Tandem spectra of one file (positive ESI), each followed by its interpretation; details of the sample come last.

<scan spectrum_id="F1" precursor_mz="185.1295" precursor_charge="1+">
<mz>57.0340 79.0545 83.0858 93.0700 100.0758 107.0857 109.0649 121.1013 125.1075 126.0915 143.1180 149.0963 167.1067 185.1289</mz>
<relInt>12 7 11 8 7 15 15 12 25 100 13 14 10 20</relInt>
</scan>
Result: Ion C9H17N2O2+, likely [M+H]+ of C9H16N2O2; structure open. Estimated probability 0.80. It comes off at 2.1 min.
Annotated peaks: 57.0340 C3H5O+ (C6H12N2O lost); 79.0545 C6H7+ (C3H10N2O2 lost); 83.0858 C6H11+ (C3H6N2O2 lost); 93.0700 C7H9+ (C2H8N2O2 lost); 100.0758 C5H10NO+ (C4H7NO lost); 107.0857 C8H11+ (CH6N2O2 lost); 109.0649 C7H9O+ (C2H8N2O lost); 125.1075 C7H13N2+ (C2H4O2 lost); 126.0915 C7H12NO+ (C2H5NO lost); 143.1180 C7H15N2O+ (C2H2O lost); 185.1289 C9H17N2O2+ precursor
Candidates for C9H16N2O2 [M+H]+, with the chance of each: N-[3-(2-oxopyrrolidin-1-yl)propyl]acetamide, CC(=O)NCCCN1CCCC1=O: 35%; something else: 65%

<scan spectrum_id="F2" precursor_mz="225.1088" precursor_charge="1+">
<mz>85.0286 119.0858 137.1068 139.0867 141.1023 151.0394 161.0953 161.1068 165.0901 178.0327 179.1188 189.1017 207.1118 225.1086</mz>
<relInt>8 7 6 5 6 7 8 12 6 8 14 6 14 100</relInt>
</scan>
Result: The ion is C10H18NaO4+. Another ion of the same compound would help confirm this. It comes off at 2.1 min.

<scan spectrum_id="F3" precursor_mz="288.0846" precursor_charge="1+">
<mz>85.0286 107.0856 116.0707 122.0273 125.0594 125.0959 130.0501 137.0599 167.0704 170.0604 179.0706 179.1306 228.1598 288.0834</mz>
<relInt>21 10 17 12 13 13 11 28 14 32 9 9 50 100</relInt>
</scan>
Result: Tentative composition C13H15NNaO5+. Another ion of the same compound would help confirm this. Estimated probability 0.60. It comes off at 2.1 min.
Annotated peaks: 85.0286 C4H5O2+; 107.0856 C8H11+ (C5H4NNaO5 lost); 116.0707 C5H10NO2+ (C8H5NaO3 lost); 125.0594 C7H9O2+ (C6H6NNaO3 lost); 125.0959 C8H13O+ (C5H2NNaO4 lost); 130.0501 C5H8NO3+ (C8H7NaO2 lost); 137.0599 C8H9O2+ (C5H6NNaO3 lost); 167.0704 C9H11O3+ (C4H4NNaO2 lost); 170.0604 C11H8NO+ (C2H7NaO4 lost); 179.0706 C10H11O3+ (C3H4NNaO2 lost); 288.0834 C13H15NNaO5+ precursor

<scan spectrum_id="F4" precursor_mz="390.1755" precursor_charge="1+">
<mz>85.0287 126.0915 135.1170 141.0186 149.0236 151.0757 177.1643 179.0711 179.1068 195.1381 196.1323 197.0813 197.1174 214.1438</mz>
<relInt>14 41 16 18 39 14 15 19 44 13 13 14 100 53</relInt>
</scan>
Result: Tentative composition C17H28NO9+. Estimated probability 0.79. It comes off at 2.1 min.
Annotated peaks: 85.0287 C4H5O2+; 135.1170 C10H15+; 141.0186 C6H5O4+; 149.0236 C8H5O3+; 151.0757 C9H11O2+; 177.1643 C13H21+; 179.0711 C10H11O3+; 179.1068 C11H15O2+; 195.1381 C12H19O2+ (C5H9NO7 lost); 197.0813 C10H13O4+ (C7H15NO5 lost); 197.1174 C11H17O3+ (C6H11NO6 lost); 214.1438 C11H20NO3+ (C6H8O6 lost)

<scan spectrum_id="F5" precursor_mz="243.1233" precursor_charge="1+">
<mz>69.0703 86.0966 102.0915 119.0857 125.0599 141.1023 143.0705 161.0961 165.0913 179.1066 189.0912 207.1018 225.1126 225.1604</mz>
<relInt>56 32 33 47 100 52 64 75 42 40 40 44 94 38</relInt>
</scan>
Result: Mass differences fit H2O to 225.1126, 2 H2O to 207.1018, 3 H2O to 189.0912, CH2O2 + H2O to 179.1066. Small ions: 143.0705 C7H11O3+, 141.1023 C7H13N2O+, 125.0599 C7H9O2+, 119.0857 C9H11+, 102.0915 C5H12NO+, 86.0966 C5H12N+, 69.0703 C5H9+. Often a marker: 86.0966 (leucine or isoleucine immonium); isomers are possible. It comes off at 2.1 min.

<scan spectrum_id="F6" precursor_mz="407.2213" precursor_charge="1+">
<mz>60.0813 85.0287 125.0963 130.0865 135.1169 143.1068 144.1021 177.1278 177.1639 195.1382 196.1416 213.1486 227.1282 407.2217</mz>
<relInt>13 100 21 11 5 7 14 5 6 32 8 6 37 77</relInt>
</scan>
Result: Ion C18H35N2O6S+, likely [M+H]+ of C18H34N2O6S; structure open. A better scan would help confirm this. Estimated probability 0.83. It comes off at 2.1 min.
Annotated peaks: 60.0813 C3H10N+; 85.0287 C4H5O2+; 125.0963 C8H13O+; 130.0865 C6H12NO2+; 135.1169 C10H15+; 143.1068 C8H15O2+; 144.1021 C7H14NO2+; 177.1278 C12H17O+; 177.1639 C13H21+; 195.1382 C12H19O2+; 213.1486 C12H21O3+ (C6H14N2O3S lost); 227.1282 C12H19O4+ (C6H16N2O2S lost); 407.2217 C18H35N2O6S+ precursor
Candidates for C18H34N2O6S [M+H]+, with the chance of each: CCCCCC(CC(=O)OC(CC(=O)[O-])C[N+](C)(C)C)SCC(N)C(=O)O (in silico): 15%; something else: 85%

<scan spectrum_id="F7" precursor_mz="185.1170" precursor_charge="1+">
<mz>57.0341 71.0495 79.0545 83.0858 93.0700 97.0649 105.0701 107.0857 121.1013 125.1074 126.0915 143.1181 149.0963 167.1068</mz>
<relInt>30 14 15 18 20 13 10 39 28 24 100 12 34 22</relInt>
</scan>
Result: Ion C10H17O3+, likely [M+H]+ of C10H16O3; structure open. Estimated probability 0.78. It comes off at 2.1 min.
Annotated peaks: 57.0341 C3H5O+ (C7H12O2 lost); 71.0495 C4H7O+ (C6H10O2 lost); 79.0545 C6H7+ (C4H10O3 lost); 83.0858 C6H11+ (C4H6O3 lost); 93.0700 C7H9+ (C3H8O3 lost); 97.0649 C6H9O+ (C4H8O2 lost); 105.0701 C8H9+ (C2H8O3 lost); 107.0857 C8H11+ (C2H6O3 lost); 121.1013 C9H13+ (CH2O2 + H2O lost); 149.0963 C10H13O+ (2 H2O lost); 167.1068 C10H15O2+ (H2O lost)

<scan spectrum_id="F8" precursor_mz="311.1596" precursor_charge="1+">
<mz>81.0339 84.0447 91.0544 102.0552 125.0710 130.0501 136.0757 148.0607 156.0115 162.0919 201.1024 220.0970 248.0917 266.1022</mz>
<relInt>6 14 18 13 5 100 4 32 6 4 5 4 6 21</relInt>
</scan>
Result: Ion C15H23N2O5+, likely [M+NH4]+ of C15H19NO5; structure open. Likely class: Carboxylic acids and derivatives. Estimated probability 0.85. It comes off at 2.1 min.
Annotated peaks: 81.0339 C5H5O+; 84.0447 C4H6NO+; 91.0544 C7H7+; 102.0552 C4H8NO2+; 125.0710 C6H9N2O+ (C9H14O4 lost); 130.0501 C5H8NO3+ (C10H15NO2 lost); 136.0757 C8H10NO+ (C7H13NO4 lost); 148.0607 C5H10NO4+ (C10H13NO lost); 162.0919 C10H12NO+ (C5H11NO4 lost); 201.1024 C12H13N2O+ (C3H10O4 lost); 248.0917 C13H14NO4+ (C2H9NO lost); 266.1022 C13H16NO5+ (C2H7N lost)
Candidates for C15H19NO5 [M+NH4]+, with the chance of each: 2-(2-phenylbutanoylamino)pentanedioic acid, CCC(C(=O)NC(CCC(=O)O)C(=O)O)c1ccccc1: 18%; 2-(4-phenylbutanoylamino)pentanedioic acid, O=C(O)CCC(NC(=O)CCCc1ccccc1)C(=O)O: 14%; something else: 68%

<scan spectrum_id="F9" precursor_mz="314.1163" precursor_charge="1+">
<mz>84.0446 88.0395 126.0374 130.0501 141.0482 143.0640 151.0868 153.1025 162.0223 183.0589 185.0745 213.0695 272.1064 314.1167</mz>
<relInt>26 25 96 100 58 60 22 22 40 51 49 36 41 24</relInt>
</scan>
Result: Ion C13H20N3O4S+, likely [M+H]+ of C13H19N3O4S; structure open. Estimated probability 0.77. It comes off at 2.1 min.
Annotated peaks: 84.0446 C4H6NO+; 88.0395 C3H6NO2+; 126.0374 C6H8NS+ (C7H12N2O4 lost); 130.0501 C5H8NO3+ (C8H12N2OS lost); 141.0482 C6H9N2S+ (C7H11NO4 lost); 143.0640 C6H11N2S+ (C7H9NO4 lost); 151.0868 C8H11N2O+ (C5H9NO3S lost); 153.1025 C8H13N2O+ (C5H7NO3S lost); 162.0223 C5H8NO3S+ (C8H12N2O lost); 183.0589 C8H11N2OS+ (C5H9NO3 lost); 185.0745 C8H13N2OS+ (C5H7NO3 lost); 213.0695 C9H13N2O2S+ (C4H7NO2 lost); 272.1064 C11H18N3O3S+ (C2H2O lost); 314.1167 C13H20N3O4S+ precursor

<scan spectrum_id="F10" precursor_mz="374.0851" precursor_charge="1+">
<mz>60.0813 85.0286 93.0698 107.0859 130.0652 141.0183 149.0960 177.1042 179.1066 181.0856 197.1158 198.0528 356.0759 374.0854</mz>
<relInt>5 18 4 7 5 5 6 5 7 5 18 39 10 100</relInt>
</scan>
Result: Ion C16H17NNaO8+, likely [M+Na]+ of C16H17NO8; structure open. Another ion of the same compound would help confirm this. Estimated probability 0.82. It comes off at 2.1 min.
Annotated peaks: 60.0813 C3H10N+; 85.0286 C4H5O2+; 93.0698 C7H9+; 107.0859 C8H11+; 130.0652 C9H8N+; 141.0183 C6H5O4+; 149.0960 C10H13O+; 179.1066 C11H15O2+ (C5H2NNaO6 lost); 181.0856 C10H13O3+ (C6H4NNaO5 lost); 198.0528 C10H9NNaO2+ (C6H8O6 lost); 356.0759 C16H15NNaO7+ (H2O lost); 374.0854 C16H17NNaO8+ precursor

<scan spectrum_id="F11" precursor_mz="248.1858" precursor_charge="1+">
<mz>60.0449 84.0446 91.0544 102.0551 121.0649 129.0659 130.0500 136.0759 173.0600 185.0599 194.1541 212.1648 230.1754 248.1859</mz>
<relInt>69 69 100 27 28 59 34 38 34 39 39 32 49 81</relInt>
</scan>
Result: Tentatively the lipid SPB 12:1;O4 (C12H25NO4, [M+H]+). Estimated probability 0.55. It comes off at 2.2 min.
Annotated peaks: 60.0449 C2H6NO+ (C10H20O3 lost); 84.0446 C4H6NO+ (C8H20O3 lost); 91.0544 C7H7+ (C5H19NO4 lost); 102.0551 C4H8NO2+ (C8H18O2 lost); 121.0649 C8H9O+ (C4H17NO3 lost); 130.0500 C5H8NO3+ (C7H18O lost); 136.0759 C8H10NO+ (C4H16O3 lost); 194.1541 C12H20NO+ (3 H2O lost); 212.1648 C12H22NO2+ (2 H2O lost); 230.1754 C12H24NO3+ (H2O lost); 248.1859 C12H26NO4+ precursor

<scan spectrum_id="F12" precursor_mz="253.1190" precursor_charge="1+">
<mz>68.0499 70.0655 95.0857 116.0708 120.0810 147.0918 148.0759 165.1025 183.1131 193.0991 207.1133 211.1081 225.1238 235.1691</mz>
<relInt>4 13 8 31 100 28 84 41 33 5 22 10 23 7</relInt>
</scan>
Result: Ion C12H17N2O4+, likely [M+H]+ of C12H16N2O4; structure open. Likely class: Carboxylic acids and derivatives. Estimated probability 0.72. It comes off at 2.2 min.
Annotated peaks: 68.0499 C4H6N+ (C8H11NO4 lost); 70.0655 C4H8N+ (C8H9NO4 lost); 95.0857 C7H11+ (C5H6N2O4 lost); 116.0708 C5H10NO2+ (C7H7NO2 lost); 120.0810 C8H10N+ (C4H7NO4 lost); 147.0918 C9H11N2+ (C3H6O4 lost); 148.0759 C9H10NO+ (C3H7NO3 lost); 165.1025 C9H13N2O+ (C3H4O3 lost); 183.1131 C9H15N2O2+ (C3H2O2 lost); 207.1133 C11H15N2O2+ (CH2O2 lost); 211.1081 C10H15N2O3+ (C2H2O lost); 225.1238 C11H17N2O3+ (CO lost)
Candidates for C12H16N2O4 [M+H]+, with the chance of each: CC(=O)NC(CCCn1cccc1C=O)C(=O)O (in silico): 17%; something else: 83%

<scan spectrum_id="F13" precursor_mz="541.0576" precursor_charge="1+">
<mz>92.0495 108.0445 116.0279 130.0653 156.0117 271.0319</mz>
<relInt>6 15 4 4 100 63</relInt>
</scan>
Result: The ion at 271.0319 would be the monomer if this is a proton-bound dimer. Small ions: 108.0445 C6H6NO+, 92.0495 C6H6N+. It comes off at 2.2 min.

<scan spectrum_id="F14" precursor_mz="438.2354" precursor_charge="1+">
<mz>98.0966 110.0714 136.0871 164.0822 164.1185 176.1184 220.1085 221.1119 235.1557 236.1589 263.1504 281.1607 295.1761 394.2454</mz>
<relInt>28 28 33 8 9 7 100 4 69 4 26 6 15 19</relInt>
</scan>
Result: Mass differences fit CO2 to 394.2454, C8H13NO5 to 235.1557. Small ions: 136.0871 C7H10N3+, 110.0714 C5H8N3+, 98.0966 C6H12N+. Often a marker: 110.0714 (histidine immonium); isomers are possible. It comes off at 2.2 min.

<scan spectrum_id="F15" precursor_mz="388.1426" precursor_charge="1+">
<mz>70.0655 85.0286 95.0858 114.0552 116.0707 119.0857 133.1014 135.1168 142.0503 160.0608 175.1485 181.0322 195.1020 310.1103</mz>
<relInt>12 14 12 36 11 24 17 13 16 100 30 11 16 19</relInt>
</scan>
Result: Tentative composition C17H26NO7S+. Estimated probability 0.63. It comes off at 2.2 min.
Annotated peaks: 70.0655 C4H8N+; 85.0286 C4H5O2+; 95.0858 C7H11+; 114.0552 C5H8NO2+; 116.0707 C5H10NO2+; 119.0857 C9H11+; 133.1014 C10H13+; 135.1168 C10H15+; 142.0503 C6H8NO3+; 160.0608 C6H10NO4+; 175.1485 C13H19+; 181.0322 C9H9O2S+; 195.1020 C11H15O3+ (C6H11NO4S lost); 310.1103 C15H20NO4S+ (C2H6O3 lost)

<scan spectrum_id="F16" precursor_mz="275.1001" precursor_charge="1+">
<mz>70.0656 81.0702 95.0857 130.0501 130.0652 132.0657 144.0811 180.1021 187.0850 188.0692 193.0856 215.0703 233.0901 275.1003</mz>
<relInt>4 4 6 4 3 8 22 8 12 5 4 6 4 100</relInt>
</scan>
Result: Ion C12H16N2NaO4+, likely [M+Na]+ of C12H16N2O4; structure open. Estimated probability 0.78. It comes off at 2.2 min.
Annotated peaks: 70.0656 C4H8N+; 81.0702 C6H9+ (C6H7N2NaO4 lost); 95.0857 C7H11+ (C5H5N2NaO4 lost); 130.0501 C5H8NO3+ (C7H8NNaO lost); 130.0652 C9H8N+ (C3H8NNaO4 lost); 132.0657 C5H10NO3+ (C7H6NNaO lost); 144.0811 C10H10N+ (C2H6NNaO4 lost); 180.1021 C10H14NO2+ (C2H2NNaO2 lost); 187.0850 C9H12N2NaO+ (C3H4O3 lost); 188.0692 C9H11NNaO2+ (C3H5NO2 lost); 193.0856 C11H13O3+ (CH3N2NaO lost); 233.0901 C10H14N2NaO3+ (C2H2O lost); 275.1003 C12H16N2NaO4+ precursor

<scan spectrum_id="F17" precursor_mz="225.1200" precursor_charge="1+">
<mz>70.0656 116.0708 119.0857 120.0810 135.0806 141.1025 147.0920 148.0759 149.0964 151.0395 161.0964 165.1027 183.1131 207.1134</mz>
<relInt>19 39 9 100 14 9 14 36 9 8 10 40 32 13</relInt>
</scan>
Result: Small ions: 149.0964 C10H13O+, 141.1025 C7H13N2O+, 116.0708 C5H10NO2+, 70.0656 C4H8N+. Often a marker: 70.0656 (proline immonium); isomers are possible. It comes off at 2.2 min.

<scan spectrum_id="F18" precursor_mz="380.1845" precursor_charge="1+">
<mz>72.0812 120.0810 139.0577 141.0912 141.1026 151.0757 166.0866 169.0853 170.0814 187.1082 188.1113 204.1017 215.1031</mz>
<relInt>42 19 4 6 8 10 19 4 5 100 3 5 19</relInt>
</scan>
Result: Small ions: 170.0814 C8H12NO3+, 141.1026 C7H13N2O+, 141.0912 C8H13O2+, 120.0810 C8H10N+, 72.0812 C4H10N+. Often a marker: 120.0810 (phenylalanine immonium); isomers are possible. Candidate ion formulas, none certain: C15H30N3O6S+ 0.49. It comes off at 2.2 min.

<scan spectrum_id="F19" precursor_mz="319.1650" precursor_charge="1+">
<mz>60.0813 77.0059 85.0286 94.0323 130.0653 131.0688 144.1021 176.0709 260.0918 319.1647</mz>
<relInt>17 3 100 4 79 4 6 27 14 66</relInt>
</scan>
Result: Likely C[N+](C)(C)CC(CC(=O)[O-])OC(=O)Cc1c[nH]c2ccccc12 (C17H22N2O4, [M+H]+). Estimated probability 0.72. It comes off at 2.3 min.
Annotated peaks: 60.0813 C3H10N+ protonated trimethylamine; 85.0286 C4H5O2+ acylcarnitine marker; 130.0653 C9H8N+ indolylmethyl (quinolinium); 144.1021 C7H14NO2+ from *C(CC(=O)[O-])C[N+](C)(C)C; 176.0709 C10H10NO2+ from *OC(=O)Cc1c[nH]c2ccccc12; 260.0918 C14H14NO4+ (C3H9N lost); 319.1647 C17H23N2O4+ precursor
Candidates for C17H22N2O4 [M+H]+, with the chance of each: C[N+](C)(C)CC(CC(=O)[O-])OC(=O)Cc1c[nH]c2ccccc12: 72%; something else: 28%

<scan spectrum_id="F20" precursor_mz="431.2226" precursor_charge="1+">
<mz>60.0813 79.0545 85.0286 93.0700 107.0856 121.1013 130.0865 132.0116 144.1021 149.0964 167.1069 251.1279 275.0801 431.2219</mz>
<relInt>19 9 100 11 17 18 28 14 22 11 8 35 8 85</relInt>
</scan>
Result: Tentative composition C20H35N2O6S+. Estimated probability 0.59. It comes off at 2.3 min.
Annotated peaks: 60.0813 C3H10N+; 79.0545 C6H7+; 85.0286 C4H5O2+; 93.0700 C7H9+; 107.0856 C8H11+; 121.1013 C9H13+; 130.0865 C6H12NO2+; 132.0116 C4H6NO2S+; 144.1021 C7H14NO2+; 149.0964 C10H13O+; 167.1069 C10H15O2+; 251.1279 C14H19O4+ (C6H16N2O2S lost); 431.2219 C20H35N2O6S+ precursor

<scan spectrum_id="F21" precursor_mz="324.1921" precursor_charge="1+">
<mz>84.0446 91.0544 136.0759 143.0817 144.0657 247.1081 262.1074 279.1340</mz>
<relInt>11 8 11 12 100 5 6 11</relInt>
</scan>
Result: Tentative composition C16H26N3O4+. A better scan would help confirm this. Estimated probability 0.79. It comes off at 2.3 min.
Annotated peaks: 84.0446 C4H6NO+; 91.0544 C7H7+; 136.0759 C8H10NO+ (C8H16N2O3 lost); 143.0817 C6H11N2O2+ (C10H15NO2 lost); 144.0657 C6H10NO3+ (C10H16N2O lost); 247.1081 C13H15N2O3+ (C3H11NO lost); 279.1340 C14H19N2O4+ (C2H7N lost)

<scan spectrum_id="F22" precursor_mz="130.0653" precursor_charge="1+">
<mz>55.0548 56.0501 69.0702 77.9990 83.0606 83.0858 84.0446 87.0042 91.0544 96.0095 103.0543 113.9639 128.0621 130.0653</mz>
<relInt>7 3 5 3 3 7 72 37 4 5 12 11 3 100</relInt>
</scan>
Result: Tentative composition C9H8N+. Possibly formed in the source. It comes off at 2.3 min.

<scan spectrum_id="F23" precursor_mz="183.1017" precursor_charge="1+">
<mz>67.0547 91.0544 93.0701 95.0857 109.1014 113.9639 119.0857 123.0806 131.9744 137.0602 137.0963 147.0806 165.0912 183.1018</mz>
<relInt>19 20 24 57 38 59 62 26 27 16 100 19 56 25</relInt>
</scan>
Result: Ion C10H15O3+, likely [M+H]+ of C10H14O3; structure open. Estimated probability 0.79. It comes off at 2.3 min.
Annotated peaks: 67.0547 C5H7+ (C5H8O3 lost); 91.0544 C7H7+ (C3H8O3 lost); 93.0701 C7H9+ (C3H6O3 lost); 95.0857 C7H11+ (C3H4O3 lost); 109.1014 C8H13+ (C2H2O3 lost); 119.0857 C9H11+ (CH2O2 + H2O lost); 123.0806 C8H11O+ (C2H4O2 lost); 137.0602 C8H9O2+ (C2H6O lost); 137.0963 C9H13O+ (CH2O2 lost); 147.0806 C10H11O+ (2 H2O lost); 165.0912 C10H13O2+ (H2O lost); 183.1018 C10H15O3+ precursor

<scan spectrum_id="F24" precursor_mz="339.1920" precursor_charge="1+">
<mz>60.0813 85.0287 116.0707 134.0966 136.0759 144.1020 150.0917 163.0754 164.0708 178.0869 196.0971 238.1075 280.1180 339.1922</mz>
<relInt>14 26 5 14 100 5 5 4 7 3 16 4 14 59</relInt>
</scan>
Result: Mass differences fit C3H9N to 280.1180. Small ions: 150.0917 C9H12NO+, 144.1020 C7H14NO2+, 136.0759 C8H10NO+, 134.0966 C9H12N+, 116.0707 C5H10NO2+, 85.0287 C4H5O2+, 60.0813 C3H10N+. Often a marker: 136.0759 (tyrosine immonium), 85.0287 (the acylcarnitine marker); isomers are possible. Candidate ion formulas, none certain: C17H27N2O5+ 0.30. It comes off at 2.3 min.

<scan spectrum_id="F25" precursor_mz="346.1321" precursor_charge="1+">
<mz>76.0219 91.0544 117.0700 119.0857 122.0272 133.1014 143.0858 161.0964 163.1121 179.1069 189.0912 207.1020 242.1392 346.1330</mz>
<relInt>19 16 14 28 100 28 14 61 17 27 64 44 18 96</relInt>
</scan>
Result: Ion C15H24NO6S+, likely [M+H]+ of C15H23NO6S; structure open. Estimated probability 0.81. It comes off at 2.3 min.
Annotated peaks: 76.0219 C2H6NS+; 91.0544 C7H7+; 117.0700 C9H9+; 119.0857 C9H11+; 122.0272 C3H8NO2S+; 133.1014 C10H13+; 143.0858 C11H11+; 161.0964 C11H13O+ (C4H11NO5S lost); 163.1121 C11H15O+ (C4H9NO5S lost); 179.1069 C11H15O2+ (C4H9NO4S lost); 189.0912 C12H13O2+ (C3H11NO4S lost); 207.1020 C12H15O3+ (C3H9NO3S lost); 242.1392 C12H20NO4+ (C3H4O2S lost); 346.1330 C15H24NO6S+ precursor

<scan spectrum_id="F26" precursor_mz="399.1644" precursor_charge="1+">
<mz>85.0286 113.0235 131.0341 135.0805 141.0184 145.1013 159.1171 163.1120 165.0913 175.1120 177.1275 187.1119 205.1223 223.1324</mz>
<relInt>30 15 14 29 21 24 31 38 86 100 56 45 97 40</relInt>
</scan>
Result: Tentative composition C19H27O9+. Estimated probability 0.52. It comes off at 2.3 min.
Annotated peaks: 85.0286 C4H5O2+; 113.0235 C5H5O3+; 131.0341 C5H7O4+; 135.0805 C9H11O+; 141.0184 C6H5O4+; 145.1013 C11H13+; 159.1171 C12H15+; 163.1120 C11H15O+; 165.0913 C10H13O2+; 175.1120 C12H15O+; 177.1275 C12H17O+; 187.1119 C13H15O+; 205.1223 C13H17O2+ (C6H10O7 lost); 223.1324 C13H19O3+ (C6H8O6 lost)

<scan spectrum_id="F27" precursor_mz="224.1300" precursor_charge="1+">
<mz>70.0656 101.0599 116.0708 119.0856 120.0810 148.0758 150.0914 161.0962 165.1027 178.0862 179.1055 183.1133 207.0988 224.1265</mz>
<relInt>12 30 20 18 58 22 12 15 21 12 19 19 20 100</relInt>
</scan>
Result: Small ions: 150.0914 C9H12NO+, 120.0810 C8H10N+, 119.0856 C9H11+, 116.0708 C5H10NO2+, 101.0599 C5H9O2+, 70.0656 C4H8N+. Often a marker: 120.0810 (phenylalanine immonium), 70.0656 (proline immonium); isomers are possible. It comes off at 2.3 min.

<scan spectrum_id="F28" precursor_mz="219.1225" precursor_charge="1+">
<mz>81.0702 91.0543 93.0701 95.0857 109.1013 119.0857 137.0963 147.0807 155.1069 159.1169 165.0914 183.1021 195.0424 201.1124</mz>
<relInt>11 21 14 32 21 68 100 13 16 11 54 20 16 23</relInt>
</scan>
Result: [M+H]+ of C10H18O5; a weak lead is 4-hydroxydecanedioic acid, O=C(O)CCCCCC(O)CCC(=O)O or something close to it. Estimated probability 0.66. It comes off at 2.3 min.
Annotated peaks: 81.0702 C6H9+ (C4H10O5 lost); 91.0543 C7H7+ (C3H12O5 lost); 93.0701 C7H9+ (C3H10O5 lost); 95.0857 C7H11+ (C3H8O5 lost); 109.1013 C8H13+ (C2H6O5 lost); 119.0857 C9H11+ (CH8O5 lost); 137.0963 C9H13O+ (CH6O4 lost); 147.0807 C10H11O+ (H8O4 lost); 155.1069 C9H15O2+ (CH2O2 + H2O lost); 165.0914 C10H13O2+ (3 H2O lost); 183.1021 C10H15O3+ (2 H2O lost); 201.1124 C10H17O4+ (H2O lost)
Candidates for C10H18O5 [M+H]+, with the chance of each: Hydroxysebacic acid, O=C(O)CCCCCCC(O)CC(=O)O: 30%; 4-hydroxydecanedioic acid, O=C(O)CCCCCC(O)CCC(=O)O: 5%; 5-Hydroxysebacate, O=C(O)CCCCC(O)CCCC(=O)O: 5%; 2-Hydroxydecanedioic acid, O=C(O)CCCCCCCC(O)C(=O)O: 3%; something else: 57%

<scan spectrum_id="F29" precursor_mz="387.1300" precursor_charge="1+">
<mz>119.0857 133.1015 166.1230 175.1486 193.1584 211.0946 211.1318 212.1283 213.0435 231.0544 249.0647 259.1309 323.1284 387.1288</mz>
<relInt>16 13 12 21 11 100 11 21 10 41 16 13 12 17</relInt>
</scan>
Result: Tentative composition C17H23O10+. A better scan would help confirm this. It comes off at 2.3 min.

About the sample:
Organism: Homo sapiens
Mass spectrometer: Q Exactive
Method: C18 positive ESI, Q Exactive
Clinical group: healthy
Material: urine
Extract: methanol
Project: Amerindians UrbanizationGradient
Keywords: feces, urine, skin, urban
